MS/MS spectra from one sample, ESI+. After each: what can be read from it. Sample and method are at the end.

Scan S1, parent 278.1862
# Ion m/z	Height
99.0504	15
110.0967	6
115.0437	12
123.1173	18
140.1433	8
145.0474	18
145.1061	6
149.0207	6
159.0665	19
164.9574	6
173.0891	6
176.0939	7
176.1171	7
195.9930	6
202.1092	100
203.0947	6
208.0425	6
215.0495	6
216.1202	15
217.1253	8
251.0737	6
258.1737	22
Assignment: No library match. No confident formula. By mass alone: 140.1433 C9H18N+, 123.1173 C9H15+, 110.0967 C7H12N+. RT = 3.0 min

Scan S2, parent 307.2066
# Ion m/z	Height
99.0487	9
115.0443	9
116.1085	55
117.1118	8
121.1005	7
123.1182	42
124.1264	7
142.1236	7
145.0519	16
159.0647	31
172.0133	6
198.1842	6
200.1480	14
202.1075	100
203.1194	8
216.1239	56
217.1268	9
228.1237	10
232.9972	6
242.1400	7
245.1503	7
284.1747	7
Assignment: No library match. No confident formula. By mass alone: 123.1182 C9H15+, 116.1085 C6H14NO+. RT = 3.2 min

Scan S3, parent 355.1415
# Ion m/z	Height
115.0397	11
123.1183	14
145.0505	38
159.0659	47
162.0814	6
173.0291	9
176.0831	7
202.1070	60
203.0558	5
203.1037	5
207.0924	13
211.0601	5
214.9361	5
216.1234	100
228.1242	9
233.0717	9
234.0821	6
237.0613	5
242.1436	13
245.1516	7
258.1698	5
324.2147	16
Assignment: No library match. No confident formula. By mass alone: 123.1183 C9H15+, 115.0397 C5H7O3+. RT = 3.4 min

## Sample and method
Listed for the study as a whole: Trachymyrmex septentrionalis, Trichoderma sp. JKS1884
Instrument: maXis
This injection: time: day 4; material: ants; treatment: untreated (dry); extract: dichloromethane:methanol 2:1
Project: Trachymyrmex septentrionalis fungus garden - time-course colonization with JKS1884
